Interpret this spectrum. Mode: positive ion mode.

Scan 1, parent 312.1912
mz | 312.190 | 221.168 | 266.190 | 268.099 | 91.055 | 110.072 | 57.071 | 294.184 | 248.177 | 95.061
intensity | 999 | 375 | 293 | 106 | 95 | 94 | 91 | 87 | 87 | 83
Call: The ion is C15H26N3O4+. A better scan would help confirm this. RT 76 s.

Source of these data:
Species: Homo sapiens
Acquired on: Q Exactive
Study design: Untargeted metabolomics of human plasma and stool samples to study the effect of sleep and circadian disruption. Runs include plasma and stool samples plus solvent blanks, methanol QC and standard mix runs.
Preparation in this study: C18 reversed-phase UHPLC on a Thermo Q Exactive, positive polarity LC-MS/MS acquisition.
Material: blood plasma
Method: C18 RP-UHPLC, positive mode, Q Exactive
Dataset: ONR HumanStudy
Keywords: Sleep
Accession: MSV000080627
